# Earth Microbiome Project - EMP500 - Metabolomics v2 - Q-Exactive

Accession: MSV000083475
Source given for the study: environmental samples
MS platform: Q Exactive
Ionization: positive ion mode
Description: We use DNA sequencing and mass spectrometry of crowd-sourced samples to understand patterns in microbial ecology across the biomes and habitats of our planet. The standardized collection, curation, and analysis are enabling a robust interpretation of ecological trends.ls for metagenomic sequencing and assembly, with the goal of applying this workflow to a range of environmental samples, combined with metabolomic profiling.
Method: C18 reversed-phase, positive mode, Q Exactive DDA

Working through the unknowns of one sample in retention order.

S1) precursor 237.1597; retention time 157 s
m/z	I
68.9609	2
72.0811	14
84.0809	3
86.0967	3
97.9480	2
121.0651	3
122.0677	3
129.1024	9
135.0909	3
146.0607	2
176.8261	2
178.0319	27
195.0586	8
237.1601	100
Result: Best ion formula, uncertain: C13H21N2O2+.

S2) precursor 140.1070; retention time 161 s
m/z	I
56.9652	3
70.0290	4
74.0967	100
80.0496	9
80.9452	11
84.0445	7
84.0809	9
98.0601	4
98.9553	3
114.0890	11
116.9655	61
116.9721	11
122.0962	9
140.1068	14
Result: Best ion formula, uncertain: C8H14NO+.
Peak assignments: 70.0290: C3H4NO+ (C5H10 lost) | 74.0967: C4H12N+ (C4H2O lost) | 80.0496: C5H6N+ (C3H8O lost) | 84.0445: C4H6NO+ (C4H8 lost) | 84.0809: C5H10N+ (C3H4O lost) | 98.0601: C5H8NO+ (C3H6 lost) | 122.0962: C8H12N+ (H2O lost) | 140.1068: C8H14NO+ (precursor)

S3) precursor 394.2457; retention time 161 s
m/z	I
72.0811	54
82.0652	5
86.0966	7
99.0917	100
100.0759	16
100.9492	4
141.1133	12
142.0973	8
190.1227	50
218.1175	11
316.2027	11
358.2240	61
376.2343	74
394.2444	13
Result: Formula candidates: C19H32N5O4+ 0.52. Top candidate: [M+H]+ of C19H31N5O4. If C19H32N5O4+: assigned ions: 376.2343 C19H30N5O3+, 358.2240 C19H28N5O2+, 316.2027 C18H26N3O2+, 218.1175 C13H16NO2+, 190.1227 C12H16NO+, 142.0973 C6H12N3O+, 141.1133 C6H13N4+, 100.0759 C5H10NO+, 99.0917 C5H11N2+, 86.0966 C5H12N+, 82.0652 C5H8N+, 72.0811 C4H10N+. Precursor loses H2O to 376.2343, 2 H2O to 358.2240.

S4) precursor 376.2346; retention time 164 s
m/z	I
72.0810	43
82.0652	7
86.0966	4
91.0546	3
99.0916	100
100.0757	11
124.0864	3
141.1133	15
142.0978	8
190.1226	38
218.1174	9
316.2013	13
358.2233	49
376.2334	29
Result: Formula candidates: C19H30N5O3+ 0.90. Top candidate: [M+H]+ of C19H29N5O3. If C19H30N5O3+: fragment formulas: 358.2233 C19H28N5O2+, 316.2013 C18H26N3O2+, 218.1174 C13H16NO2+, 190.1226 C12H16NO+, 142.0978 C6H12N3O+, 141.1133 C6H13N4+, 100.0757 C5H10NO+, 99.0916 C5H11N2+, 82.0652 C5H8N+, 72.0810 C4H10N+. Precursor loses H2O to 358.2233.

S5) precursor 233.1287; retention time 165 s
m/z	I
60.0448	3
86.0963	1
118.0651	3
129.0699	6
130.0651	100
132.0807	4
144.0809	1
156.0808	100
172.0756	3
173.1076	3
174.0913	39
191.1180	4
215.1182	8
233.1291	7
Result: [M+H]+ of C13H16N2O2; best candidate, uncertain: N-acetyl-l-tryptophanol, CC(=O)NC(CO)Cc1c[nH]c2ccccc12. Likely class: Indoles and derivatives.
Ranked candidates for C13H16N2O2 [M+H]+: N-acetyl-l-tryptophanol, CC(=O)NC(CO)Cc1c[nH]c2ccccc12: 62% | something else: 38%
Peak assignments: 129.0699: C10H9+ (C3H8N2O2 lost) | 130.0651: C9H8N+ (C4H9NO2 lost) | 156.0808: C11H10N+ (C2H7NO2 lost) | 174.0913: C11H12NO+ (C2H5NO lost) | 215.1182: C13H15N2O+ (H2O lost) | 233.1291: C13H17N2O2+ (precursor)

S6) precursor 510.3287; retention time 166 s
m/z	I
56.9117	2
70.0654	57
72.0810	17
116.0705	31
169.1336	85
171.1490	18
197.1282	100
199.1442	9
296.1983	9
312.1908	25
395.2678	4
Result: [M+H]+ of C25H43N5O6; probably CC(C)C(N)C(=O)NC(C(=O)N1CCCC1C(=O)NC(C(=O)N1CCCC1C(=O)O)C(C)C)C(C)C or a near isomer.
Ranked candidates for C25H43N5O6 [M+H]+: CC(C)C(N)C(=O)NC(C(=O)N1CCCC1C(=O)NC(C(=O)N1CCCC1C(=O)O)C(C)C)C(C)C: 73% | something else: 27%
Peak assignments: 70.0654: C4H8N+ | 72.0810: C4H10N+ | 116.0705: C5H10NO2+ | 169.1336: C9H17N2O+ | 171.1490: C9H19N2O+ | 197.1282: C10H17N2O2+ | 199.1442: C10H19N2O2+ | 312.1908: C15H26N3O4+ (C10H18N2O2 lost)

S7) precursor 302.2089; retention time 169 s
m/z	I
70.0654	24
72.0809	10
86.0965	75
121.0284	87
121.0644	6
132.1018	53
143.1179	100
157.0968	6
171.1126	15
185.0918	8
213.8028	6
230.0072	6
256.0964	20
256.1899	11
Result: Small ions: 171.1126 C8H15N2O2+, 157.0968 C7H13N2O2+, 143.1179 C7H15N2O+, 132.1018 C6H14NO2+, 121.0644 C8H9O+, 86.0965 C5H12N+, 72.0809 C4H10N+, 70.0654 C4H8N+.

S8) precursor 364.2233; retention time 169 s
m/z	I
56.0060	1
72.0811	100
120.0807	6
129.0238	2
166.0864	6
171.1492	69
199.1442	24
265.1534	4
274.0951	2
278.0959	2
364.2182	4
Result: [M+H]+ of C19H29N3O4; probably Val-Val-Phe, CC(C)C(N)C(=O)NC(C(=O)NC(Cc1ccccc1)C(=O)O)C(C)C or a near isomer.
Ranked candidates for C19H29N3O4 [M+H]+: Val-Val-Phe, CC(C)C(N)C(=O)NC(C(=O)NC(Cc1ccccc1)C(=O)O)C(C)C: 76% | something else: 24%
Peak assignments: 72.0811: C4H10N+ | 120.0807: C8H10N+ | 166.0864: C9H12NO2+ (C10H18N2O2 lost) | 171.1492: C9H19N2O+ (C10H11NO3 lost) | 199.1442: C10H19N2O2+ (C9H11NO2 lost)

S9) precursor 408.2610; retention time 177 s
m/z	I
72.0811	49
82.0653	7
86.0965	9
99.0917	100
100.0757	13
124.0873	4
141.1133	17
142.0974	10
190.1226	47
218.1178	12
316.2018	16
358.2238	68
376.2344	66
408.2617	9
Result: Best ion formula, uncertain: C20H34N5O4+.
Peak assignments: 72.0811: C4H10N+ | 82.0653: C5H8N+ | 86.0965: C5H12N+ | 99.0917: C5H11N2+ | 100.0757: C5H10NO+ | 141.1133: C6H13N4+ | 142.0974: C6H12N3O+ | 190.1226: C12H16NO+ | 218.1178: C13H16NO2+ (C7H18N4O2 lost) | 316.2018: C18H26N3O2+ (C2H8N2O2 lost) | 358.2238: C19H28N5O2+ (CH6O2 lost) | 376.2344: C19H30N5O3+ (CH4O lost) | 408.2617: C20H34N5O4+ (precursor)

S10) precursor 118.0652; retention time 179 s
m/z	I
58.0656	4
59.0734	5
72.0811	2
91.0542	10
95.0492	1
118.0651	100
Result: Ion formula C8H8N+; adduct and structure open. Possibly formed in the source.

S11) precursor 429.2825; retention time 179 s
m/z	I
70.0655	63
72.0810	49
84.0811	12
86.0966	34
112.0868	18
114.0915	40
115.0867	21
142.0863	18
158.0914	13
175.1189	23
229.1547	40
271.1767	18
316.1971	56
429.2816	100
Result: Likely formula C19H36N6O5 ([M+H]+, ion C19H37N6O5+). This scan alone may not settle the call.
Peak assignments: 70.0655: C4H8N+ | 72.0810: C4H10N+ | 84.0811: C5H10N+ | 86.0966: C5H12N+ | 112.0868: C5H10N3+ | 114.0915: C6H12NO+ | 115.0867: C5H11N2O+ | 142.0863: C7H12NO2+ | 175.1189: C6H15N4O2+ | 229.1547: C11H21N2O3+ | 271.1767: C12H23N4O3+ (C7H14N2O2 lost) | 316.1971: C13H26N5O4+ (C6H11NO lost) | 429.2816: C19H37N6O5+ (precursor)

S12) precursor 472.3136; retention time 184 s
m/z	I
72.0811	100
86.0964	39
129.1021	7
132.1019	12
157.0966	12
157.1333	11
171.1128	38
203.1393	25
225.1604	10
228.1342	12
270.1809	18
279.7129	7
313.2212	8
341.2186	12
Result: Likely formula C22H41N5O6 ([M+H]+, ion C22H42N5O6+). Likely class: Carboxylic acids and derivatives.
Ranked candidates for C22H41N5O6 [M+H]+: CC(C)CC(NC(=O)C(NC(=O)C(C)NC(=O)C(N)C(C)C)C(C)C)C(=O)NC(C)C(=O)O (in silico): 11% | something else: 89%
Peak assignments: 72.0811: C4H10N+ | 86.0964: C5H12N+ | 129.1021: C6H13N2O+ | 132.1019: C6H14NO2+ | 157.0966: C7H13N2O2+ | 157.1333: C8H17N2O+ | 171.1128: C8H15N2O2+ | 203.1393: C9H19N2O3+ | 225.1604: C12H21N2O2+ | 228.1342: C10H18N3O3+ | 270.1809: C13H24N3O3+ | 341.2186: C16H29N4O4+ (C6H13NO2 lost)

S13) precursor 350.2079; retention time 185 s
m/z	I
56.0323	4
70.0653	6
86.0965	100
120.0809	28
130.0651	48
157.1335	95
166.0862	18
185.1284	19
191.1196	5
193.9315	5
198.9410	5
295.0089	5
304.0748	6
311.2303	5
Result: [M+H]+ of C18H27N3O4; probably Ile-Ala-Phe, CCC(C)C(N)C(=O)NC(C)C(=O)NC(Cc1ccccc1)C(=O)O or a near isomer.
Ranked candidates for C18H27N3O4 [M+H]+: Ile-Ala-Phe, CCC(C)C(N)C(=O)NC(C)C(=O)NC(Cc1ccccc1)C(=O)O: 70% | Leu-Ala-Phe, CC(C)CC(N)C(=O)NC(C)C(=O)NC(Cc1ccccc1)C(=O)O: 6% | something else: 24%
Peak assignments: 70.0653: C4H8N+ | 86.0965: C5H12N+ | 120.0809: C8H10N+ | 130.0651: C9H8N+ | 157.1335: C8H17N2O+ (C10H11NO3 lost) | 166.0862: C9H12NO2+ (C9H16N2O2 lost) | 185.1284: C9H17N2O2+ (C9H11NO2 lost)

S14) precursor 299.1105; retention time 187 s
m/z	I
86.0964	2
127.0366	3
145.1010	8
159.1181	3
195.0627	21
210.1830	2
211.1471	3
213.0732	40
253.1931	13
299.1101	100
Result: Likely formula C12H20O7 ([M+Na]+, ion C12H20NaO7+).
Ranked candidates for C12H20O7 [M+Na]+: 3R-[3R-(3R-Hydroxybutyryloxy)-butyryloxy)buteric acid, CC(O)CC(=O)OC(C)CC(=O)OC(C)CC(=O)O: 21% | something else: 79%
Peak assignments: 127.0366: C4H8NaO3+ (C8H12O4 lost) | 145.1010: C11H13+ (CH7NaO7 lost) | 195.0627: C8H12NaO4+ (C4H8O3 lost) | 213.0732: C8H14NaO5+ (C4H6O2 lost) | 299.1101: C12H20NaO7+ (precursor)

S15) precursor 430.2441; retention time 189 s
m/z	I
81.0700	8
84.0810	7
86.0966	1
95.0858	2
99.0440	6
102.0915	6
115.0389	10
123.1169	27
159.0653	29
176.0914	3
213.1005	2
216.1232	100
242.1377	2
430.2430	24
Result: Likely COC(=O)CCC(=O)OCCN1C(C)(C)CC(OC(=O)CCC(=O)OC)CC1(C)C (C21H35NO8, [M+H]+). Likely class: Carboxylic acids and derivatives.
Ranked candidates for C21H35NO8 [M+H]+: COC(=O)CCC(=O)OCCN1C(C)(C)CC(OC(=O)CCC(=O)OC)CC1(C)C: 77% | something else: 23%
Peak assignments: 81.0700: C6H9+ | 84.0810: C5H10N+ tetrahydropyridinium (piperidine type) | 99.0440: C5H7O2+ | 102.0915: C5H12NO+ | 115.0389: C5H7O3+ | 123.1169: C9H15+ | 159.0653: C7H11O4+ | 216.1232: C10H18NO4+ | 430.2430: C21H36NO8+ (precursor)

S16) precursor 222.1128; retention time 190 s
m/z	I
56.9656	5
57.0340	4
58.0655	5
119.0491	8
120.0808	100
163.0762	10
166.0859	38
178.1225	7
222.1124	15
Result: Likely 3-phenyl-2-(propanoylamino)propanoic acid, CCC(=O)NC(Cc1ccccc1)C(=O)O (C12H15NO3, [M+H]+). Likely class: Carboxylic acids and derivatives.
Ranked candidates for C12H15NO3 [M+H]+: 3-phenyl-2-(propanoylamino)propanoic acid, CCC(=O)NC(Cc1ccccc1)C(=O)O: 72% | something else: 28%
Peak assignments: 58.0655: C3H8N+ (C9H8O3 lost) | 119.0491: C8H7O+ (C4H9NO2 lost) | 120.0808: C8H10N+ phenylalanine immonium | 163.0762: C10H11O2+ (C2H5NO lost) | 166.0859: C9H12NO2+ (C3H4O lost) | 178.1225: C11H16NO+ (CO2 lost) | 222.1124: C12H16NO3+ (precursor)

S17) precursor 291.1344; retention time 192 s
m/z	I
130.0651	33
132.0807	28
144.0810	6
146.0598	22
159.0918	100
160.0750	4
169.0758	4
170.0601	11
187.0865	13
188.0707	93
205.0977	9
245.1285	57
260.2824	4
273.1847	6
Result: Likely formula C15H18N2O4 ([M+H]+, ion C15H19N2O4+). Likely class: Carboxylic acids and derivatives.
Ranked candidates for C15H18N2O4 [M+H]+: 3-hydroxybutyroyl tryptophan, CC(O)CC(=O)NC(Cc1c[nH]c2ccccc12)C(=O)O (in silico): 8% | 2-(2-hydroxybutanoylamino)-3-(1H-indol-3-yl)propanoic acid, CCC(O)C(=O)NC(Cc1c[nH]c2ccccc12)C(=O)O (in silico): 5% | CCC(O)CC(=O)NC(Cc1c[nH]c2c1=CC=C=2)C(=O)O (in silico): 3% | something else: 84%
Peak assignments: 130.0651: C9H8N+ (C6H11NO4 lost) | 132.0807: C9H10N+ (C6H9NO4 lost) | 144.0810: C10H10N+ (C5H9NO4 lost) | 146.0598: C9H8NO+ (C6H11NO3 lost) | 159.0918: C10H11N2+ (C5H8O4 lost) | 170.0601: C11H8NO+ (C4H11NO3 lost) | 187.0865: C11H11N2O+ (C4H8O3 lost) | 188.0707: C11H10NO2+ (C4H9NO2 lost) | 205.0977: C11H13N2O2+ (C4H6O2 lost) | 245.1285: C14H17N2O2+ (CH2O2 lost)

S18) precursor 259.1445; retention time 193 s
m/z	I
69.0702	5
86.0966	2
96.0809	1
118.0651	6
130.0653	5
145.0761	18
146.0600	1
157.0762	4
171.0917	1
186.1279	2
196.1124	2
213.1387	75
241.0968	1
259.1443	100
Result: Likely formula C15H18N2O2 ([M+H]+, ion C15H19N2O2+).
Ranked candidates for C15H18N2O2 [M+H]+: CCC(C)C(N=Cc1c[nH]c2ccccc12)C(=O)O (in silico): 14% | 2-(1H-indol-3-ylmethylideneamino)-4-methylpentanoic acid, CC(C)CC(N=Cc1c[nH]c2ccccc12)C(=O)O: 9% | something else: 77%
Peak assignments: 69.0702: C5H9+ (C10H10N2O2 lost) | 118.0651: C8H8N+ (C7H11NO2 lost) | 130.0653: C9H8N+ (C6H11NO2 lost) | 145.0761: C9H9N2+ (C6H10O2 lost) | 157.0762: C10H9N2+ (C5H10O2 lost) | 213.1387: C14H17N2+ (CH2O2 lost) | 259.1443: C15H19N2O2+ (precursor)

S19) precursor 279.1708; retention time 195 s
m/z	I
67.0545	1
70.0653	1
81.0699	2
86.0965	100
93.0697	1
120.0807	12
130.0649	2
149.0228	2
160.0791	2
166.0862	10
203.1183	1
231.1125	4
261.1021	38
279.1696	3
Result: [M+H]+ of C15H22N2O3; probably H-Leu-Phe-OH, CC(C)CC(N)C(=O)NC(Cc1ccccc1)C(=O)O or a near isomer.
Ranked candidates for C15H22N2O3 [M+H]+: H-Leu-Phe-OH, CC(C)CC(N)C(=O)NC(Cc1ccccc1)C(=O)O: 25% | H-Ile-Phe, CCC(C)C(N)C(=O)NC(Cc1ccccc1)C(=O)O: 6% | something else: 69%
Peak assignments: 86.0965: C5H12N+ (C10H11NO3 lost) | 120.0807: C8H10N+ (C7H13NO3 lost) | 166.0862: C9H12NO2+ (C6H11NO lost) | 279.1696: C15H23N2O3+ (precursor)

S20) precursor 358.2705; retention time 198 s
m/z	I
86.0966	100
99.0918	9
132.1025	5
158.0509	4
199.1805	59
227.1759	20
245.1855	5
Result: Likely formula C18H35N3O4 ([M+H]+, ion C18H36N3O4+).
Ranked candidates for C18H35N3O4 [M+H]+: Leu-leu-leu, CC(C)CC(N)C(=O)NC(CC(C)C)C(=O)NC(CC(C)C)C(=O)O: 15% | Ile-Ile-Ile, CCC(C)C(N)C(=O)NC(C(=O)NC(C(=O)O)C(C)CC)C(C)CC: 4% | something else: 81%
Peak assignments: 86.0966: C5H12N+ | 99.0918: C5H11N2+ | 132.1025: C6H14NO2+ | 199.1805: C11H23N2O+ (C7H13NO3 lost) | 227.1759: C12H23N2O2+ (C6H13NO2 lost) | 245.1855: C12H25N2O3+ (C6H11NO lost)

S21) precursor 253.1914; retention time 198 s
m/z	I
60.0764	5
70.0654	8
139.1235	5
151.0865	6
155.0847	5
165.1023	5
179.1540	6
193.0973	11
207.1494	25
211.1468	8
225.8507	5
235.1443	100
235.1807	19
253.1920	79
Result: Precursor loses H2O to 235.1807, C2H6O to 207.1494. Small ions: 165.1023 C9H13N2O+, 151.0865 C8H11N2O+, 70.0654 C4H8N+.

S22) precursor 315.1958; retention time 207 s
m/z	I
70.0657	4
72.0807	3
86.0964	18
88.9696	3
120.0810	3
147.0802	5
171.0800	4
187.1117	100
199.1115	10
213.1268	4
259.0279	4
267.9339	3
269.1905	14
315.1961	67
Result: Precursor loses CH2O2 to 269.1905. Small ions: 86.0964 C5H12N+.

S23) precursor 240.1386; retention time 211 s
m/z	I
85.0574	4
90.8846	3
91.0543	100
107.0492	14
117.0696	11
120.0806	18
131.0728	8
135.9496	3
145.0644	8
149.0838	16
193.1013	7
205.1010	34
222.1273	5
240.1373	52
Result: [M+H]+ of C16H17NO; best candidate, uncertain: 3-amino-1,4-diphenylbutan-2-one, NC(Cc1ccccc1)C(=O)Cc1ccccc1.
Ranked candidates for C16H17NO [M+H]+: 3-amino-1,4-diphenylbutan-2-one, NC(Cc1ccccc1)C(=O)Cc1ccccc1: 50% | something else: 50%
Peak assignments: 91.0543: C7H7+ (C9H11NO lost) | 107.0492: C7H7O+ (C9H11N lost) | 117.0696: C9H9+ (C7H9NO lost) | 120.0806: C8H10N+ (C8H8O lost) | 145.0644: C10H9O+ (C6H9N lost) | 149.0838: C9H11NO+• | 193.1013: C15H13+ (CH5NO lost) | 205.1010: C16H13+ (H2O + NH3 lost) | 222.1273: C16H16N+ (H2O lost) | 240.1373: C16H18NO+ (precursor)

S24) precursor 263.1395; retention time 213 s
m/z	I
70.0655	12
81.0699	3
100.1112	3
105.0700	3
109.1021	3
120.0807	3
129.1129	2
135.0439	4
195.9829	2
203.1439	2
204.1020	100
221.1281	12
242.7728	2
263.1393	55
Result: Formula candidates: C14H19N2O3+ 0.56. If C14H19N2O3+: fragments: 221.1281 C12H17N2O2+, 204.1020 C12H14NO2+, 70.0655 C4H8N+. Precursor loses C2H2O to 221.1281.

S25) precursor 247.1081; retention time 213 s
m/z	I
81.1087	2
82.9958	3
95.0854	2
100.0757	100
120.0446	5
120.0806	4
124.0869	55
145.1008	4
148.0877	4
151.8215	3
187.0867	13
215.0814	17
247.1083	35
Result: Precursor loses CH4O to 215.0814, C2H4O2 to 187.0867. Small ions: 124.0869 C6H10N3+, 100.0757 C5H10NO+.

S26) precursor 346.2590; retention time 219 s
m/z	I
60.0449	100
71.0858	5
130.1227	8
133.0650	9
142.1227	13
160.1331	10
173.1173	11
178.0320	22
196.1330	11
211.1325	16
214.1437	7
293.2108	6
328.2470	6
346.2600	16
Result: Likely formula C18H35NO5 ([M+H]+, ion C18H36NO5+). This scan alone may not settle the call.
Ranked candidates for C18H35NO5 [M+H]+: Broussonetine D, O=C(CCCCO)CCCCCCCCC1NC(CO)C(O)C1O: 7% | Broussonetine C, O=C(CCCO)CCCCCCCCCC1NC(CO)C(O)C1O: 6% | something else: 87%
Peak assignments: 60.0449: C2H6NO+ | 71.0858: C5H11+ | 130.1227: C7H16NO+ | 133.0650: C9H9O+ | 142.1227: C8H16NO+ | 160.1331: C8H18NO2+ (C10H18O3 lost) | 173.1173: C9H17O3+ (C9H19NO2 lost) | 214.1437: C11H20NO3+ (C7H16O2 lost) | 293.2108: C18H29O3+ (2 H2O + NH3 lost) | 346.2600: C18H36NO5+ (precursor)

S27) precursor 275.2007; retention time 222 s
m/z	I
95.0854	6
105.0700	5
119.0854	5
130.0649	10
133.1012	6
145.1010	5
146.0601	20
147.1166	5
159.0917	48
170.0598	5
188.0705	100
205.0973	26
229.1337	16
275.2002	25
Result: Ion formula C18H27O2+; adduct and structure open. This scan alone may not settle the call. Much of the strong signal is not assigned to this ion.

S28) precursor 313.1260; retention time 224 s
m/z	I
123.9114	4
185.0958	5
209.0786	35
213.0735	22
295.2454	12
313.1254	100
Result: Likely formula C13H22O7 ([M+Na]+, ion C13H22NaO7+).
Ranked candidates for C13H22O7 [M+Na]+: COC(=O)CC(C)OC(=O)CC(C)OC(=O)CC(C)O: 33% | CCCC(=O)OCC(O)C1OC2OC(C)(C)OC2C1O: 3% | something else: 64%
Peak assignments: 209.0786: C9H14NaO4+ (C4H8O3 lost) | 213.0735: C8H14NaO5+ (C5H8O2 lost) | 313.1254: C13H22NaO7+ (precursor)

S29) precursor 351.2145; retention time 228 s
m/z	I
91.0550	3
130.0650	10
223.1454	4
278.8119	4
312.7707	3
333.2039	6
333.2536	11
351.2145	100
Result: Best ion formula, uncertain: C18H32NaO5+. This ion alone may not settle the call.
